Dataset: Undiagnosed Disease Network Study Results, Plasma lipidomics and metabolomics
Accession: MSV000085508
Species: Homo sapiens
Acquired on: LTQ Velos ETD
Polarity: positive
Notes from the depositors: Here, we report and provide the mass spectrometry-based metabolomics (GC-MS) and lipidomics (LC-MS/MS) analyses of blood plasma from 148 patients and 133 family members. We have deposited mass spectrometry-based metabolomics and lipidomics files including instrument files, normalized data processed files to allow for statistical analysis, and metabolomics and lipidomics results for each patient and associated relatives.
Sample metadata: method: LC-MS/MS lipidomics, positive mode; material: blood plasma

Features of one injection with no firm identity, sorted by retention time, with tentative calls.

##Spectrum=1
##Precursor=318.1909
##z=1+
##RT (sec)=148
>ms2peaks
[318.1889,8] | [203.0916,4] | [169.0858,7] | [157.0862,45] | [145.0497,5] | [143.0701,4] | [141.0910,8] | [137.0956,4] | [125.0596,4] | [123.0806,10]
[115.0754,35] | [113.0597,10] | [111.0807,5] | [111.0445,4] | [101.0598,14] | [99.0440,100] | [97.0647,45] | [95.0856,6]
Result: C15H28NO6+; most likely C15H24O6 as [M+NH4]+. No structure assigned.
Possible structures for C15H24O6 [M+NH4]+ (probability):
  CC=COC1C(C2COC(C)(C)O2)OC2OC(C)(C)OC21, p=0.11
  none of these, p=0.89
Fragment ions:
  m/z 95.0856 C7H11+
  m/z 97.0647 C6H9O+
  m/z 99.0440 C5H7O2+
  m/z 101.0598 C5H9O2+
  m/z 111.0445 C6H7O2+
  m/z 111.0807 C7H11O+
  m/z 113.0597 C6H9O2+
  m/z 115.0754 C6H11O2+
  m/z 123.0806 C8H11O+
  m/z 125.0596 C7H9O2+
  m/z 137.0956 C9H13O+
  m/z 141.0910 C8H13O2+
  m/z 143.0701 C7H11O3+
  m/z 145.0497 C6H9O4+
  m/z 157.0862 C8H13O3+
  m/z 169.0858 C9H13O3+
  m/z 203.0916 C9H15O5+
  m/z 318.1889 C15H28NO6+ precursor

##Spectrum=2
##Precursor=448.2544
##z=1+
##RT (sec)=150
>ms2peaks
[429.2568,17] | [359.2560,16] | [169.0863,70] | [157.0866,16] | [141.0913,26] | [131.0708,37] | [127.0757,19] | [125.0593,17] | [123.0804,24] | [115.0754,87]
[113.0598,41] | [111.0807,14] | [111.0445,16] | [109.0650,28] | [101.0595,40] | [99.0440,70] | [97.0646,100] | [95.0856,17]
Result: Ion formula probably C21H38NO9+.
Fragment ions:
  m/z 95.0856 C7H11+
  m/z 97.0646 C6H9O+
  m/z 99.0440 C5H7O2+
  m/z 101.0595 C5H9O2+
  m/z 109.0650 C7H9O+
  m/z 111.0445 C6H7O2+
  m/z 111.0807 C7H11O+
  m/z 113.0598 C6H9O2+
  m/z 115.0754 C6H11O2+
  m/z 123.0804 C8H11O+
  m/z 125.0593 C7H9O2+
  m/z 127.0757 C7H11O2+
  m/z 131.0708 C6H11O3+
  m/z 141.0913 C8H13O2+
  m/z 157.0866 C8H13O3+
  m/z 169.0863 C9H13O3+

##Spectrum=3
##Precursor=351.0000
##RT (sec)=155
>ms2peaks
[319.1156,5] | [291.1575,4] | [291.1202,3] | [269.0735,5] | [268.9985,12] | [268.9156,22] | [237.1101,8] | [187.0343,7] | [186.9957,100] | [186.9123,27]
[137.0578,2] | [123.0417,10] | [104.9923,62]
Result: Likely salt cluster ion: C8H12O8Na5+. A better scan would help confirm this.

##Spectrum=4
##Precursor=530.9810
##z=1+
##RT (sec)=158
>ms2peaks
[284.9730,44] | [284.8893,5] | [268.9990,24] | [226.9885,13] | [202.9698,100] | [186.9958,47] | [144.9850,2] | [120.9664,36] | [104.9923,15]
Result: Likely inorganic or metal-containing ion.

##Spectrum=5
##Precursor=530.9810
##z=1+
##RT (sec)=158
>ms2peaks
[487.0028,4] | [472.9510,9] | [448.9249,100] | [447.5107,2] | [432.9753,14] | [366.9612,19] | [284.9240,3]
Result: Likely inorganic or metal-containing ion.

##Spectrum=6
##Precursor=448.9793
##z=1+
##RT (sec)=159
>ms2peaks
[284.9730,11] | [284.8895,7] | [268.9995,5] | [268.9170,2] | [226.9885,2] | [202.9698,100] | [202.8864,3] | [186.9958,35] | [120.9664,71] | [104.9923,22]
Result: Likely inorganic or metal-containing ion.

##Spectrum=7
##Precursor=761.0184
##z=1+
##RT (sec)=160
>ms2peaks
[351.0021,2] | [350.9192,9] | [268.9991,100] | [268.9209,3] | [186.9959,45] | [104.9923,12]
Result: Likely salt cluster ion: C18H27O18Na10+.

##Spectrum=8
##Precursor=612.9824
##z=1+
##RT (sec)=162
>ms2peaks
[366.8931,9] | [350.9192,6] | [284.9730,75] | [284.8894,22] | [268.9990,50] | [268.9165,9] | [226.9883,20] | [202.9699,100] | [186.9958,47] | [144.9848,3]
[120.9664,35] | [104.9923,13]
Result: Likely inorganic or metal-containing ion.

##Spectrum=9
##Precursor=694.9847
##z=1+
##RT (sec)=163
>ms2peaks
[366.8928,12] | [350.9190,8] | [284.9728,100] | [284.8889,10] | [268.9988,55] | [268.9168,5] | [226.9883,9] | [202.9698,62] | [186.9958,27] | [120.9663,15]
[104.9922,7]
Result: Likely inorganic or metal-containing ion.

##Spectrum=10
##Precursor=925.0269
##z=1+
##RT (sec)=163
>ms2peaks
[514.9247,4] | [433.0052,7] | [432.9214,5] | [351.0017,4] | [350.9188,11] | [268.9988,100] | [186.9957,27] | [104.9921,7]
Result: Likely salt cluster ion: C22H33O22Na12+.

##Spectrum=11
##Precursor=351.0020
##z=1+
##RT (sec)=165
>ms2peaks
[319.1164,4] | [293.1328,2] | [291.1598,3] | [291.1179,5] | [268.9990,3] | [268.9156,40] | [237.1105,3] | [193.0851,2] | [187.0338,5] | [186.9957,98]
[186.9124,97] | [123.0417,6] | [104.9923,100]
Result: Likely salt cluster ion: C8H12O8Na5+. A better scan would help confirm this.

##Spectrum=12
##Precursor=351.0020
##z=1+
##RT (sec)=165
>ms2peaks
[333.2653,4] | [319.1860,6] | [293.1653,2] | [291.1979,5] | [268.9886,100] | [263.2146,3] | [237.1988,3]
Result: Likely salt cluster ion: C8H12O8Na5+. A better scan would help confirm this.

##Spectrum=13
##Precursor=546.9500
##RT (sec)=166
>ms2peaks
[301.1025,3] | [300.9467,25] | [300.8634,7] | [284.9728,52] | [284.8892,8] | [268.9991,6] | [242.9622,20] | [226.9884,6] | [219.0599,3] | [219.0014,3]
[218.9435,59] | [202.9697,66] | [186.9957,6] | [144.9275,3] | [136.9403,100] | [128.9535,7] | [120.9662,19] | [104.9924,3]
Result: Likely inorganic or metal-containing ion.

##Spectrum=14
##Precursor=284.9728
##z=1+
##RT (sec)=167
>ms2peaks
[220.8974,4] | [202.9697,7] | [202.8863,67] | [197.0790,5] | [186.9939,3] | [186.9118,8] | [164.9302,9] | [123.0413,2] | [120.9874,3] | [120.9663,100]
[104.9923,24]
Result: Likely inorganic or metal-containing ion.

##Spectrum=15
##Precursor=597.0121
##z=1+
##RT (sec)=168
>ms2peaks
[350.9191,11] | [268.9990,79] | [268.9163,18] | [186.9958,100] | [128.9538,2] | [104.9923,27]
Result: Likely salt cluster ion: C14H21O14Na8+.

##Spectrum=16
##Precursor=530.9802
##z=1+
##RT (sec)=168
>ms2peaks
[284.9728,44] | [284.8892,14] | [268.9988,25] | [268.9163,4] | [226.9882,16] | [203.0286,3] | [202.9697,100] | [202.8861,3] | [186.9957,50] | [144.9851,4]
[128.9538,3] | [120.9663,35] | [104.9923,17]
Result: Likely inorganic or metal-containing ion.

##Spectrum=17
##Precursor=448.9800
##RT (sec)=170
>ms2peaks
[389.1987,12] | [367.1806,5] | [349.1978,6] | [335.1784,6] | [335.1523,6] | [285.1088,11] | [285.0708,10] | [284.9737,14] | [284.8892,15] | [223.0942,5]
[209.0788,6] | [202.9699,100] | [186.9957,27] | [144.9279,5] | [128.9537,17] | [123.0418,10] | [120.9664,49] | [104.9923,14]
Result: Likely inorganic or metal-containing ion.

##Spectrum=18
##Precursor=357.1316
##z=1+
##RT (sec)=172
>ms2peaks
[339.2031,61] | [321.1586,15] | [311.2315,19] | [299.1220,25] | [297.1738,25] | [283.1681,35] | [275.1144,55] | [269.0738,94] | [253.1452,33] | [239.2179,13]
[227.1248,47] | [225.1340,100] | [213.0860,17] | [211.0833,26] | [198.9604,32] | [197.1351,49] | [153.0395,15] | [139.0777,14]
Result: Ion formula probably C12H25N2O8S+. A better scan would help confirm this.

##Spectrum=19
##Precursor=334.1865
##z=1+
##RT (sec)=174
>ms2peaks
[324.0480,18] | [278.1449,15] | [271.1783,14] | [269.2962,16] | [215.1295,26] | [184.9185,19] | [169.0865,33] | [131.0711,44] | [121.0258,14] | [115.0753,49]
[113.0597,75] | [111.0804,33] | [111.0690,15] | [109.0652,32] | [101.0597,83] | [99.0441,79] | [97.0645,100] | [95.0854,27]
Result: C15H28NO7+; most likely C15H24O7 as [M+NH4]+. No structure assigned. A better scan would help confirm this.
Fragment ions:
  m/z 95.0854 C7H11+
  m/z 97.0645 C6H9O+
  m/z 99.0441 C5H7O2+
  m/z 101.0597 C5H9O2+
  m/z 109.0652 C7H9O+
  m/z 111.0804 C7H11O+
  m/z 113.0597 C6H9O2+
  m/z 115.0753 C6H11O2+
  m/z 131.0711 C6H11O3+
  m/z 169.0865 C9H13O3+

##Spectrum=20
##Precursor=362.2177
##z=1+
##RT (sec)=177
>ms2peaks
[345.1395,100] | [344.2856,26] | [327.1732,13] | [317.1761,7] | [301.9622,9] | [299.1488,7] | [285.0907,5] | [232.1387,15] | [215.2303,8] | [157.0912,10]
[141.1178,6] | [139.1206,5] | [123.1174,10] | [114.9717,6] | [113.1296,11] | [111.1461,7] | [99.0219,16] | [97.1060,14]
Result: The ion is C17H32NO7+. A better scan would help confirm this. Some main peaks are unassigned, so the spectrum may be mixed.

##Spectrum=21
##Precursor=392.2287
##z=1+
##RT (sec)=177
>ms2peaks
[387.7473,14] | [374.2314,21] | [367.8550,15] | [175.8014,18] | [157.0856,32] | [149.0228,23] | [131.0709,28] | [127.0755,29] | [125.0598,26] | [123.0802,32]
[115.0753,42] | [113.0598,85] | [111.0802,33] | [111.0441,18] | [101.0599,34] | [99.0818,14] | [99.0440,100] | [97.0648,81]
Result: Ion formula probably C18H34NO8+.
Fragment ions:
  m/z 97.0648 C6H9O+
  m/z 99.0440 C5H7O2+
  m/z 101.0599 C5H9O2+
  m/z 111.0441 C6H7O2+
  m/z 111.0802 C7H11O+
  m/z 113.0598 C6H9O2+
  m/z 115.0753 C6H11O2+
  m/z 123.0802 C8H11O+
  m/z 125.0598 C7H9O2+
  m/z 127.0755 C7H11O2+
  m/z 131.0709 C6H11O3+
  m/z 149.0228 C8H5O3+
  m/z 157.0856 C8H13O3+

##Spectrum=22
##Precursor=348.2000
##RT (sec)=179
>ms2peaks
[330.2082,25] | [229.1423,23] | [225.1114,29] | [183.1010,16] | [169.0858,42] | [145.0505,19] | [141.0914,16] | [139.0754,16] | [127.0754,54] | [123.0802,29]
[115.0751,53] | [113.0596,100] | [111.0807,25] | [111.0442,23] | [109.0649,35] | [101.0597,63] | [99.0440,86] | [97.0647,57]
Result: C16H30NO7+; most likely C16H26O7 as [M+NH4]+. No structure assigned.
Fragment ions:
  m/z 97.0647 C6H9O+
  m/z 99.0440 C5H7O2+
  m/z 101.0597 C5H9O2+
  m/z 109.0649 C7H9O+
  m/z 111.0442 C6H7O2+
  m/z 111.0807 C7H11O+
  m/z 113.0596 C6H9O2+
  m/z 115.0751 C6H11O2+
  m/z 123.0802 C8H11O+
  m/z 127.0754 C7H11O2+
  m/z 139.0754 C8H11O2+
  m/z 141.0914 C8H13O2+
  m/z 145.0505 C6H9O4+
  m/z 169.0858 C9H13O3+
  m/z 183.1010 C10H15O3+

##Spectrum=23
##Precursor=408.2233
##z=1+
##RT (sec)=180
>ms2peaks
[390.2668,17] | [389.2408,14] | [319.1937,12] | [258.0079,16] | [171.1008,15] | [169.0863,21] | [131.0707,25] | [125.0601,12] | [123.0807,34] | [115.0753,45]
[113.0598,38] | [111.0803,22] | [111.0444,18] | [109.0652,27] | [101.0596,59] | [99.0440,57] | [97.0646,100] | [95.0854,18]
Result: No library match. Tentative formulas, best first: C18H34NO9+ (74% of fragment height). Top candidate: [M+NH4]+ of C18H30O9. Assuming C18H34NO9+: assigned ions: 169.0863 C9H13O3+, 131.0707 C6H11O3+, 125.0601 C7H9O2+, 123.0807 C8H11O+, 115.0753 C6H11O2+, 113.0598 C6H9O2+, 111.0803 C7H11O+, 111.0444 C6H7O2+, 109.0652 C7H9O+, 101.0596 C5H9O2+, 99.0440 C5H7O2+, 97.0646 C6H9O+, 95.0854 C7H11+.

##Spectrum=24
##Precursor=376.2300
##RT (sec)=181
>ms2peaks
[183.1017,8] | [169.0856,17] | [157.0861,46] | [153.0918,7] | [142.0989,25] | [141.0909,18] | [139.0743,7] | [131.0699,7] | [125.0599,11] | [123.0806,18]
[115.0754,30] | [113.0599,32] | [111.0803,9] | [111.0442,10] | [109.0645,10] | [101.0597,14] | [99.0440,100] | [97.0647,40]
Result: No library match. Tentative formulas, best first: C16H35NNaO7+ (97% of fragment height). Top candidate: [M+Na]+ of C16H35NO7. Assuming C16H35NNaO7+: peaks explained: 183.1017 C10H15O3+, 169.0856 C9H13O3+, 157.0861 C8H13O3+, 153.0918 C9H13O2+, 141.0909 C8H13O2+, 131.0699 C6H11O3+, 125.0599 C7H9O2+, 123.0806 C8H11O+, 115.0754 C6H11O2+, 113.0599 C6H9O2+, 111.0803 C7H11O+, 111.0442 C6H7O2+, 109.0645 C7H9O+, 101.0597 C5H9O2+, 99.0440 C5H7O2+, 97.0647 C6H9O+.

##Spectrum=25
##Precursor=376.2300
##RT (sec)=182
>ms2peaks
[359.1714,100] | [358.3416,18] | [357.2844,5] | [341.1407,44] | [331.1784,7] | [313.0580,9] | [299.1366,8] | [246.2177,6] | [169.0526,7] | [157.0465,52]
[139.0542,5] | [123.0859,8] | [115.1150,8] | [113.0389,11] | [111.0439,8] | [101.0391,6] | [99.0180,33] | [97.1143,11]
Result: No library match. No confident formula. By mass alone: 113.0389 C9H5+, 111.0439 C6H7O2+, 101.0391 C8H5+.
